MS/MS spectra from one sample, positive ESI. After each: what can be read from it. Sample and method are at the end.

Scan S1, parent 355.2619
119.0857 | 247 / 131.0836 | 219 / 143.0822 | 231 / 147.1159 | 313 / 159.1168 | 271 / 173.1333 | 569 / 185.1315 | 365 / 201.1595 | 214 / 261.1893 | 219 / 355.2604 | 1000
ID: Candidate ion formulas, none certain: C19H35N2O4+ (60% of fragment height). Retention 7.1 min.

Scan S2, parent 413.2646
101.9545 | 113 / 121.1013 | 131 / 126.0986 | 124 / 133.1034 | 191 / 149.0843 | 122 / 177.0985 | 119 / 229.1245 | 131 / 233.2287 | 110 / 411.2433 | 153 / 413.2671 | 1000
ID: Ion formula C24H38NaO4+; adduct and structure open. This ion alone may not settle the call. Retention 7.4 min.

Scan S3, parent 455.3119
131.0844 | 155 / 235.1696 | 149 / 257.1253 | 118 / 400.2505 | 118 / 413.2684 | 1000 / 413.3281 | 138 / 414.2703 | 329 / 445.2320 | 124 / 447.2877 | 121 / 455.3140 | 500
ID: Mass differences fit C3H6 to 413.2684. Candidate ion formulas, none certain: C24H43N2O6+ (60% of fragment height). Retention 8.0 min.

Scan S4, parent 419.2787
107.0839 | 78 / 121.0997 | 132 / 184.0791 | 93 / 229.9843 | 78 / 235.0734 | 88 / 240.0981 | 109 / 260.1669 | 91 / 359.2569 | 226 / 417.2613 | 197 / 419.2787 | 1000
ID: Ion formula probably C23H40NaO5+. A better scan would help confirm this. Retention 9.4 min.

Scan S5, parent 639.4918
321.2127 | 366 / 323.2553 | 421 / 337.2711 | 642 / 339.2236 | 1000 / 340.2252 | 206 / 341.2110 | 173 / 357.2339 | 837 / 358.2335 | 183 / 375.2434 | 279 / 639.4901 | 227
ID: Ion formula probably C36H67N2O7+. The call may need more than this one scan. Estimated probability 0.60. Retention 10.5 min.
Chance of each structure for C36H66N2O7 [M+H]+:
- 0.16 CC(C)CCCCCCCC=CCCC(=O)OC(CCCCCCCCCCC(C)C)CC(=O)NCC(=O)NC(CO)C(=O)O
- 0.06 CCCCCC=CCCCCCCCC(=O)OC(CCCCCCCC)CCCCCCC(=O)NCC(=O)NC(CO)C(=O)O
- 0.78 something else
Peak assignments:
- 639.4901 C36H67N2O7+ precursor
- 375.2434 C19H35O7+
- 337.2711 C16H37N2O5+
- 323.2553 C15H35N2O5+

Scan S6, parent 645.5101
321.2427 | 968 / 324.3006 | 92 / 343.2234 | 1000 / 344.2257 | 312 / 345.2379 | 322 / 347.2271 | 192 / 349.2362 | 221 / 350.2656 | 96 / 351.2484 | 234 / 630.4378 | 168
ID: No confident match or formula. Retention 10.6 min.

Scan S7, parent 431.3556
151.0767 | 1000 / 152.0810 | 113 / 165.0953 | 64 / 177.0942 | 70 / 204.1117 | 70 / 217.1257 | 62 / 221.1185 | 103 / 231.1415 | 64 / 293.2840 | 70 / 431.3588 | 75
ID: Ion C28H47O3+, likely [M+H]+ of C28H46O3; structure open. Likely class: Prenol lipids. A better scan would help confirm this. Estimated probability 0.79. Retention 10.9 min.
Chance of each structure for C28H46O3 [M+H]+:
- 0.07 Cc1c(O)cc2c(c1C)OC(C)(C(=O)CCC(C)CCCC(C)CCCC(C)C)CC2 (in silico)
- 0.04 Cc1c(O)cc2c(c1C)OC(C)(CCCC(C)CCCC(C)CCCC(C)C)CC2=O
- 0.89 something else
Peak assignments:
- 431.3588 C28H47O3+ precursor
- 293.2840 C20H37O+ loss of C8H10O2
- 231.1415 C15H19O2+
- 221.1185 C13H17O3+
- 217.1257 C14H17O2+
- 151.0767 C9H11O2+

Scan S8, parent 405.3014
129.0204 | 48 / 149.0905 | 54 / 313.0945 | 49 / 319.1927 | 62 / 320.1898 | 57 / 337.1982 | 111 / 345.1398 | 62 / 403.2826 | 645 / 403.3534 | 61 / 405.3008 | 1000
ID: Candidate ion formulas, none certain: C25H41O4+ (33% of fragment height). Retention 11.9 min.

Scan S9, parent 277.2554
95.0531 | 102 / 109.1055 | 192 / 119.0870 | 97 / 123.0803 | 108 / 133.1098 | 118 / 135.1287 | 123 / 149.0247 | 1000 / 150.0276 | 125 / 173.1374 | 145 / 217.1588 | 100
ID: Ion formula probably C19H33O+. A better scan would help confirm this. Much of the strong signal is not assigned to this ion. Retention 12.1 min.

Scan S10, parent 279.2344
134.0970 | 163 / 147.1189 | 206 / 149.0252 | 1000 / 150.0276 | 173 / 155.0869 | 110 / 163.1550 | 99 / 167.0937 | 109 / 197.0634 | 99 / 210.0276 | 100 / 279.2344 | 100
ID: Not annotated. Retention 12.3 min.

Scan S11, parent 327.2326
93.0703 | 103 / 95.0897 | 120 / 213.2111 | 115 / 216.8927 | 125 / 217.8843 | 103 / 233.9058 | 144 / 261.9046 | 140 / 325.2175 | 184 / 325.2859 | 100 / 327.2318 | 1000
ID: Ion formula probably C22H31O2+. Retention 12.5 min.

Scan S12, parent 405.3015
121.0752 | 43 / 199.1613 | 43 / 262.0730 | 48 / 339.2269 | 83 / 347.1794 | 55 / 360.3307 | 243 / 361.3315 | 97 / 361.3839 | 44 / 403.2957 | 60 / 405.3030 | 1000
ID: Ion formula probably C25H41O4+. A better scan would help confirm this. Retention 12.6 min.

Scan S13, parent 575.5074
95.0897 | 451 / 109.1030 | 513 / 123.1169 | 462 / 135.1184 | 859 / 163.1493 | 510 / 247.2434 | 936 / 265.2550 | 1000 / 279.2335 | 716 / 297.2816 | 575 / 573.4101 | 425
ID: By mass alone: 163.1493 C12H19+, 135.1184 C10H15+, 109.1030 C8H13+. Candidate ion formulas, none certain: C37H67O4+ (82% of fragment height). Retention 12.7 min.

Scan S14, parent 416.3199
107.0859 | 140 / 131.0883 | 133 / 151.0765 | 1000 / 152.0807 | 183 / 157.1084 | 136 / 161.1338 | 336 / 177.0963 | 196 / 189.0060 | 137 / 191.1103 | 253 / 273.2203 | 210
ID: By mass alone: 161.1338 C12H17+. Retention 12.8 min.

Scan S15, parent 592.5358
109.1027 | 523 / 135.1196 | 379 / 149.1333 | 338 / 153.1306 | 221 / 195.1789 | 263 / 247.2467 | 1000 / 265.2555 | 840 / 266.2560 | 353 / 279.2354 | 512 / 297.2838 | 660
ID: By mass alone: 109.1027 C8H13+. Retention 12.8 min.

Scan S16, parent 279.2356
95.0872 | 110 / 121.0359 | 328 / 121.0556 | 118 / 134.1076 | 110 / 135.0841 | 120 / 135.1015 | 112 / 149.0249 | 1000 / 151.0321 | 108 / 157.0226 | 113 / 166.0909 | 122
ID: By mass alone: 95.0872 C7H11+. Retention 13.0 min.

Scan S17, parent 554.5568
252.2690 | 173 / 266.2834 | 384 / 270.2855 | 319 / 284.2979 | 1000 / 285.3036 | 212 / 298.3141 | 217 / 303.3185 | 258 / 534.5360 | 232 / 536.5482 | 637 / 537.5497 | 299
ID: Mass differences fit H2O to 536.5482. Candidate ion formulas, none certain: C35H72NO3+ (57% of fragment height). If right, neutral C35H71NO3, [M+H]+. Under C35H72NO3+: fragment formulas: 536.5482 C35H70NO2+, 298.3141 C19H40NO+, 284.2979 C18H38NO+, 266.2834 C18H36N+, 252.2690 C17H34N+. Retention 13.0 min.

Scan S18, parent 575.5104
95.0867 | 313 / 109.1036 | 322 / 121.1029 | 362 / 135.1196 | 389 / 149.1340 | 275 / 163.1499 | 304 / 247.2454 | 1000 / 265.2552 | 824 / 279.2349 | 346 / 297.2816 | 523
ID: By mass alone: 163.1499 C12H19+, 149.1340 C11H17+, 121.1029 C9H13+, 95.0867 C7H11+. Retention 13.2 min.

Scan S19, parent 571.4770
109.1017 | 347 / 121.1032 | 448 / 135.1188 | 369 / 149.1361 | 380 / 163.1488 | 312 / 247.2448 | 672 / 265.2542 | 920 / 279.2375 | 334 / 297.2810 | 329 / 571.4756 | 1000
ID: By mass alone: 135.1188 C10H15+, 121.1032 C9H13+. Retention 13.3 min.

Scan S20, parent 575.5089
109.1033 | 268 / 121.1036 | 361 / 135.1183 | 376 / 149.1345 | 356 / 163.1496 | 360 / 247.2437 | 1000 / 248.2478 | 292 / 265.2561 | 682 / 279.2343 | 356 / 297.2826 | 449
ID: By mass alone: 163.1496 C12H19+, 149.1345 C11H17+, 135.1183 C10H15+, 109.1033 C8H13+. Candidate ion formulas, none certain: C37H67O4+ (82% of fragment height). Retention 13.7 min.

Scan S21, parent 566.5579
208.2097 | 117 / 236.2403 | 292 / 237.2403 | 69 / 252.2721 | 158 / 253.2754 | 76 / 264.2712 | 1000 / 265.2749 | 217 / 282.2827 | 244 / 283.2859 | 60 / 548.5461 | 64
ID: Tentatively the lipid Cer 36:1;O2 (C36H71NO3, [M+H]+). Estimated probability 0.63. Retention 13.8 min.
Peak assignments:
- 548.5461 C36H70NO2+ loss of H2O
- 282.2827 C18H36NO+
- 264.2712 C18H34N+
- 252.2721 C17H34N+
- 236.2403 C16H30N+

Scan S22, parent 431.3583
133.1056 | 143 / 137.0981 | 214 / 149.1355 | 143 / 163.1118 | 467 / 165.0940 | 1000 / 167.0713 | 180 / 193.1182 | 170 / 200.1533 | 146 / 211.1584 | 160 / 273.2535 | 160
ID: By mass alone: 137.0981 C9H13O+. Retention 13.9 min.

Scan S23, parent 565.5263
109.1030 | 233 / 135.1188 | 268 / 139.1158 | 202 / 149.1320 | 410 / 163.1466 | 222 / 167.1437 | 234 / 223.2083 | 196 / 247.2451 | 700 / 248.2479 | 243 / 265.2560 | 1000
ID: By mass alone: 135.1188 C10H15+, 109.1030 C8H13+. Retention 14.3 min.

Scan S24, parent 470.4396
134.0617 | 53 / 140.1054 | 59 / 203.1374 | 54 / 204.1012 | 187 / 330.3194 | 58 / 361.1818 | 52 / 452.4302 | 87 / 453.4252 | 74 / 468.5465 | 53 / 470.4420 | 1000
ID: Mass differences fit H2O to 452.4302. Retention 14.6 min.

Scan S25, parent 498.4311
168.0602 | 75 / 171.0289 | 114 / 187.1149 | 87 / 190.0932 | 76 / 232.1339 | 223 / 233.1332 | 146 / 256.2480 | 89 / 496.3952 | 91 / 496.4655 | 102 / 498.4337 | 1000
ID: Unassigned. Retention 15.7 min.

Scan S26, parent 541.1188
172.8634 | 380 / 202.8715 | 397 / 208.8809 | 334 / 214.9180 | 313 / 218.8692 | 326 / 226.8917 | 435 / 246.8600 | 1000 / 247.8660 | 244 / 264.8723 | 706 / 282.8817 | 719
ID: Reads as inorganic or metal-containing ion. A better scan would help confirm this. Estimated probability 0.65. Retention 16.6 min.

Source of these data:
Sample origin: Homo sapiens
Instrument: maXis
Study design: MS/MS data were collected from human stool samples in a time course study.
Material: stool
Method: maXis instrument, MS/MS
Data set: Human Stool Study from Human Stool
Tags: Human, Time Course, Stool
